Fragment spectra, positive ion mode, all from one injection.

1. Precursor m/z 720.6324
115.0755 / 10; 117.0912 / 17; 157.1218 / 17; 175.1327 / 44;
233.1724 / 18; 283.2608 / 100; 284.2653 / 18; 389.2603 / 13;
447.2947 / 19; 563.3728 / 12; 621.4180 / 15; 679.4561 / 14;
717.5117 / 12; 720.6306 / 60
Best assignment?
Ion formula probably C41H86NO8+. This scan alone may not settle the call. RT = 641 s

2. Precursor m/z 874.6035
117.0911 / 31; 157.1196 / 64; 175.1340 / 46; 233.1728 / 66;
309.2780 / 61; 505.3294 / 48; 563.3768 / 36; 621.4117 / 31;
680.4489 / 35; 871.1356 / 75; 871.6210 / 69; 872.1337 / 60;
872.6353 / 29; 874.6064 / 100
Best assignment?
By mass alone: 117.0911 C6H13O2+. RT = 641 s

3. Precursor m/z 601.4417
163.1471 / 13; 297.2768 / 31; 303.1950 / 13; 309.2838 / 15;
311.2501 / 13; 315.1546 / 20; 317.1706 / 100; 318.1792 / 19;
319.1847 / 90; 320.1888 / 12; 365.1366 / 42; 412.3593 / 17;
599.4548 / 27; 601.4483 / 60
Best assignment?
Ion formula probably C37H61O6+. This scan alone may not settle the call. Much of the strong signal is not assigned to this ion. RT = 641 s

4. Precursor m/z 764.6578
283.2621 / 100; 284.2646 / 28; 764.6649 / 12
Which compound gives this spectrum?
Tentatively CCCCCCCCCCCCCCCC(=O)OCCOCCOCCOCCOCCOCCOCCOCCCCCCCCCCCCC or a related isomer (C43H86O9, [M+NH4]+). (p = 0.52). RT = 642 s.
Structure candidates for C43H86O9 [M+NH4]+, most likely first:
CCCCCCCCCCCCCCCC(=O)OCCOCCOCCOCCOCCOCCOCCOCCCCCCCCCCCCC, p=0.52
none of these, p=0.48
Fragment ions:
283.2621 C18H35O2+
764.6649 precursor

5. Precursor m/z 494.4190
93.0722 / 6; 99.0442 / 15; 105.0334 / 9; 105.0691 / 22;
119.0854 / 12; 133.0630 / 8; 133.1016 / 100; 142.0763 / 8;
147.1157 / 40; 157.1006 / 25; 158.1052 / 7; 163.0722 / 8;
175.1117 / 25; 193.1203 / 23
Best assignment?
Ion formula probably C30H56NO4+. This scan alone may not settle the call. (p = 0.74). RT = 645 s.
Structure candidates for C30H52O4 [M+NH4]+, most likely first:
MOGROL, CC(CCC(O)C(C)(C)O)C1CCC2(C)C3CC=C4C(CCC(O)C4(C)C)C3(C)C(O)CC12C, p=0.12
none of these, p=0.88
Fragment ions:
99.0442 C5H7O2+
105.0334 C7H5O+
105.0691 C8H9+
119.0854 C9H11+
133.1016 C10H13+
147.1157 C11H15+
157.1006 C12H13+
175.1117 C12H15O+

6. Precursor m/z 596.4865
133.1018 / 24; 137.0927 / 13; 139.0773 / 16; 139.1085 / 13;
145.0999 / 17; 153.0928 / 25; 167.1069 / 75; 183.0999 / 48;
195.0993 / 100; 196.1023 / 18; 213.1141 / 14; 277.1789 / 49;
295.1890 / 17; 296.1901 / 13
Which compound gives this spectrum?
Composition C35H66NO6+; not identified further. This scan alone may not settle the call. RT = 646 s

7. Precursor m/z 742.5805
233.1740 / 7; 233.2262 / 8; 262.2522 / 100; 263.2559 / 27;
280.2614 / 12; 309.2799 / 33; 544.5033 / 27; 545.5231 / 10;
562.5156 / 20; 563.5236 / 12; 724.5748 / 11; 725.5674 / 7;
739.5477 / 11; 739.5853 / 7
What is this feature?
A weak lead: HexCer 36:2;O3, C42H79NO9, [M+H]+. This scan alone may not settle the call. (p = 0.69). RT = 648 s.
Fragment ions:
233.1740 C12H25O4+
233.2262 C17H29+
262.2522 C18H32N+
280.2614 C18H34NO+
562.5156 C36H68NO3+

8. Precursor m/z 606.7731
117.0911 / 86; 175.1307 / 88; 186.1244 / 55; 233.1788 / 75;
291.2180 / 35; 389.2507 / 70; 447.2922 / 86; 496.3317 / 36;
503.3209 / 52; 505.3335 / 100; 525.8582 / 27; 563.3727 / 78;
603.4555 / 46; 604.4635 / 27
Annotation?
By mass alone: 117.0911 C6H13O2+. RT = 648 s

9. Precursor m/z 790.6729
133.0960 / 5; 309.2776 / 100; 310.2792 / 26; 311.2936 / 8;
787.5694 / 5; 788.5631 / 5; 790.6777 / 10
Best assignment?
Ion formula probably C45H92NO9+. (p = 0.73). RT = 650 s.
Structure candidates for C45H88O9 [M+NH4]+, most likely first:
CCCCCCCCC=CCCCCCCCC(=O)OCCOCCOCCOCCOCCOCCOCCOCCCCCCCCCCCCC (in silico), p=0.13
none of these, p=0.87
Fragment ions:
309.2776 C20H37O2+
311.2936 C20H39O2+
790.6777 precursor

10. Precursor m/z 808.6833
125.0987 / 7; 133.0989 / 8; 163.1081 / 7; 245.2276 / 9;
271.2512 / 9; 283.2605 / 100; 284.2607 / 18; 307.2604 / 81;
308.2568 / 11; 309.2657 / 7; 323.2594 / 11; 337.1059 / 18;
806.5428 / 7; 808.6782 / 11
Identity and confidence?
Ion formula probably C45H94NO10+. This scan alone may not settle the call. RT = 650 s

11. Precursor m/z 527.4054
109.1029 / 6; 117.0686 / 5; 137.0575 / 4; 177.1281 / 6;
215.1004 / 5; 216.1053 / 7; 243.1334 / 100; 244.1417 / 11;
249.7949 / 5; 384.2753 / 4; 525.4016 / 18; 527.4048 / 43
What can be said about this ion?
Ion formula probably C32H56NaO4+. Another ion of the same compound would help confirm this. RT = 651 s

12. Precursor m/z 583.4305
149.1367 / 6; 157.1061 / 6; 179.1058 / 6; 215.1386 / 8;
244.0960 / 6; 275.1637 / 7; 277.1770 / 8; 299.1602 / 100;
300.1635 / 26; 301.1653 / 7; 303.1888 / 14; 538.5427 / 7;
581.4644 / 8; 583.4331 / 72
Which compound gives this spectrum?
Ion formula probably C37H59O5+. This scan alone may not settle the call. Much of the strong signal is not assigned to this ion. RT = 651 s

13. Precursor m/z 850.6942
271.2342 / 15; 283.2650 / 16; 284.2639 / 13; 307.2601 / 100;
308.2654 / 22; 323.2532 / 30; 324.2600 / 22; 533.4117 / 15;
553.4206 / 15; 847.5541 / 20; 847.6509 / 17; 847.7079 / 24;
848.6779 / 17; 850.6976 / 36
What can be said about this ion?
Unknown. RT = 653 s

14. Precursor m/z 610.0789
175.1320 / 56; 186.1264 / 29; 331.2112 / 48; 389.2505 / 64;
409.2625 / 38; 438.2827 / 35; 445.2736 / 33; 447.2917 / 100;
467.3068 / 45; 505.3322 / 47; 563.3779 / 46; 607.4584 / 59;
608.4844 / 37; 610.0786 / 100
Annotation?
No confident match or formula. RT = 653 s

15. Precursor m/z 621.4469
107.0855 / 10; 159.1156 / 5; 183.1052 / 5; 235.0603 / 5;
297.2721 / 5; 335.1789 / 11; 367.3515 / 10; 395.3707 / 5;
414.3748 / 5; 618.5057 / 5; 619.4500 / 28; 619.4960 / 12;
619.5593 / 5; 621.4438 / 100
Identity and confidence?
Ion formula probably C38H62NaO5+. Another ion of the same compound would help confirm this. RT = 655 s

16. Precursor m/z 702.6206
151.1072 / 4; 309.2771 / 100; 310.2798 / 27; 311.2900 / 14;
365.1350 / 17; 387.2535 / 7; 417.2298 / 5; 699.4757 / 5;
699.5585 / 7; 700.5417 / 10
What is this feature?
Ion formula probably C41H84NO7+. (p = 0.55). RT = 655 s.
Fragment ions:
309.2771 C20H37O2+

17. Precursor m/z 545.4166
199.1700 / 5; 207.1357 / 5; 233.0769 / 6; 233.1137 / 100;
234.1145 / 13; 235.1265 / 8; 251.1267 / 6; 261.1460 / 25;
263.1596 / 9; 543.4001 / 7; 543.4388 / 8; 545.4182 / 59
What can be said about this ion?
C32H58NaO5+; most likely C32H58O5 as [M+Na]+. No structure assigned. This scan alone may not settle the call. (p = 0.79). RT = 656 s.
Fragment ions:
207.1357 C11H20NaO2+
233.0769 C11H14NaO4+
233.1137 C12H18NaO3+
251.1267 C14H19O4+
261.1460 C14H22NaO3+
263.1596 C14H24NaO3+
545.4182 precursor

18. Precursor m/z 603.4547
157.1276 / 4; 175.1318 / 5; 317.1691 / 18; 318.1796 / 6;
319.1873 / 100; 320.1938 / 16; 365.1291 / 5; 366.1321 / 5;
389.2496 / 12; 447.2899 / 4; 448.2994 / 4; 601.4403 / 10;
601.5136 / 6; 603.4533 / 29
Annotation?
Ion formula probably C35H64NaO6+. (p = 0.60). RT = 659 s.
Structure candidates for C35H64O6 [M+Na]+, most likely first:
Giganin, CCCCCCCCCCCCCCC(O)C(O)CCC=CCCC(O)CCCCCC(O)CC1=CC(C)OC1=O, p=0.10
Murisolin, CCCCCCCCCCCCC(O)C1CCC(C(O)CCCCCCCCCCC(O)CC2=CC(C)OC2=O)O1, p=0.05
CCCCCCCCCCCCCCC(O)C1CC(O)C(CCCCCCCCCC(O)CC2=CC(C)OC2=O)O1, p=0.04
Corossoline, CCCCCCCCCCCCC(O)C1CCC(C(O)CCCCC(O)CCCCCCCC2=CC(C)OC2=O)O1, p=0.04
Longifolicin, CCCCCCCCCCCCCCC(O)C1CCC(C(O)CCC(O)CCCCCCCC2=CC(C)OC2=O)O1, p=0.03
none of these, p=0.74
Fragment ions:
175.1318 C9H19O3+
319.1873 C17H28NaO4+
603.4533 precursor

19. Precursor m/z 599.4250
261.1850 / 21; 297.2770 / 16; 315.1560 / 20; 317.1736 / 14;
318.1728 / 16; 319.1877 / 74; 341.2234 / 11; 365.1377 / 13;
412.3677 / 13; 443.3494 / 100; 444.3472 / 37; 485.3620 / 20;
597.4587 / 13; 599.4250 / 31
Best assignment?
No annotation. RT = 662 s

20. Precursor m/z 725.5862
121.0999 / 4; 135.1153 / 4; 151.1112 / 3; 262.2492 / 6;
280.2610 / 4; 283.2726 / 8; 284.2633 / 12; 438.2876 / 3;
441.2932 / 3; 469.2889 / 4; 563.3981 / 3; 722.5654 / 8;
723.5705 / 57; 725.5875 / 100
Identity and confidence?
Ion formula probably C41H82NaO8+. Another ion of the same compound would help confirm this. RT = 665 s

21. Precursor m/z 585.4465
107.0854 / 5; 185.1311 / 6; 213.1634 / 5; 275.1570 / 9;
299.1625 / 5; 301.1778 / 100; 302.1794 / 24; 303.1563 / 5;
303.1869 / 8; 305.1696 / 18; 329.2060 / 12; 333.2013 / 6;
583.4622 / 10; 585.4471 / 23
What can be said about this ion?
Ion formula probably C37H61O5+. This scan alone may not settle the call. (p = 0.73). RT = 665 s.
Structure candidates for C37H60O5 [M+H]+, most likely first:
Hericene C, CCCCCCCCCCCCCCCCCC(=O)OCc1cc(OC)c(CC=C(C)CCC=C(C)C)c(O)c1C=O, p=0.24
none of these, p=0.76
Fragment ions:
107.0854 C8H11+
185.1311 C14H17+
213.1634 C16H21+
299.1625 C19H23O3+
301.1778 C19H25O3+
585.4471 precursor

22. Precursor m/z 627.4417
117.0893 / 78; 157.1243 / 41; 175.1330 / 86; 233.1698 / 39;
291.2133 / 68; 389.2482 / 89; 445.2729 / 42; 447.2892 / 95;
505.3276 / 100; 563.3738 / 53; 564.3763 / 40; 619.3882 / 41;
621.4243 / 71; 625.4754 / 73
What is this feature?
No annotation. RT = 666 s

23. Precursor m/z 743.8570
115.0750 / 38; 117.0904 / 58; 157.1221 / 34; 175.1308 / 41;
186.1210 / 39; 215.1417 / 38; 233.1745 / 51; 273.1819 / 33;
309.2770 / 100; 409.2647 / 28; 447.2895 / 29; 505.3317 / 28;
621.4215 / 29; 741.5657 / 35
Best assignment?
By mass alone: 157.1221 C9H17O2+, 115.0750 C6H11O2+. RT = 668 s

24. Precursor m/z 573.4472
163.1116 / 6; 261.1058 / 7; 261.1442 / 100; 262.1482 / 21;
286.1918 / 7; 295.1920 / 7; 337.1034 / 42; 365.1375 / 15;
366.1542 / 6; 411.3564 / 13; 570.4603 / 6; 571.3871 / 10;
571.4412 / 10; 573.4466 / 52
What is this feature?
Composition C36H61O5+; not identified further. This scan alone may not settle the call. Much of the strong signal is not assigned to this ion. RT = 668 s

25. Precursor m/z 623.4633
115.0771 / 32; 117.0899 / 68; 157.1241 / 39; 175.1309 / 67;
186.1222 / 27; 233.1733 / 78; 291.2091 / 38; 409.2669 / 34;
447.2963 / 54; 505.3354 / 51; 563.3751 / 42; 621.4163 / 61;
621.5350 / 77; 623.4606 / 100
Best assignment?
Ion formula probably C38H64NaO5+. Another ion of the same compound would help confirm this. Much of the strong signal is not assigned to this ion. RT = 670 s

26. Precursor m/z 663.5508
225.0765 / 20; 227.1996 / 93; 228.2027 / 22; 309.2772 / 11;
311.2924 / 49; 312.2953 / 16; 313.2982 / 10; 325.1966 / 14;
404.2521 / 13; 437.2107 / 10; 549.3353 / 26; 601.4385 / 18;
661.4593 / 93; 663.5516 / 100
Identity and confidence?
Ion formula probably C41H75O6+. This scan alone may not settle the call. RT = 670 s

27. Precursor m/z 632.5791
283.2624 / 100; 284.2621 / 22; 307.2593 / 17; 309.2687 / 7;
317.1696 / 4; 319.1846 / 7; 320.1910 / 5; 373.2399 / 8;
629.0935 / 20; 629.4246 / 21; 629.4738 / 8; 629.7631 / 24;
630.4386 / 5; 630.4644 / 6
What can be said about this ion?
Ion formula probably C37H78NO6+. Much of the strong signal is not assigned to this ion. RT = 671 s

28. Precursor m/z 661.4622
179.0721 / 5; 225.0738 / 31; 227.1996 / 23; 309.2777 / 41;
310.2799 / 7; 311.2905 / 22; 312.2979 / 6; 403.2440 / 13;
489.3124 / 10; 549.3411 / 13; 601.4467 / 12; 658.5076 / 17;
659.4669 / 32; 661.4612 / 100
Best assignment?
No confident match or formula. RT = 672 s

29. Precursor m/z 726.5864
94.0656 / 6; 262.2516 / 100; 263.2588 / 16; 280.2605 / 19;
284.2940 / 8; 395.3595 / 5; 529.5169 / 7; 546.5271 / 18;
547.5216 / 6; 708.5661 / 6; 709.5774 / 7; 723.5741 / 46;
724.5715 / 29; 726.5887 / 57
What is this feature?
C42H80NO8+; most likely C42H79NO8 as [M+H]+. No structure assigned. (p = 0.93). RT = 672 s.
Fragment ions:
94.0656 C6H8N+
262.2516 C18H32N+
284.2940 C18H38NO+
529.5169 C33H69O4+
547.5216 C40H67+
726.5887 precursor

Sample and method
Species: Homo sapiens
Instrument: maXis
Study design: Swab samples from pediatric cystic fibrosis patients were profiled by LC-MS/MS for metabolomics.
Method: maXis LC-MS/MS
Clinical group: pediatric cystic fibrosis
Study: Pediatric CF samples
Repository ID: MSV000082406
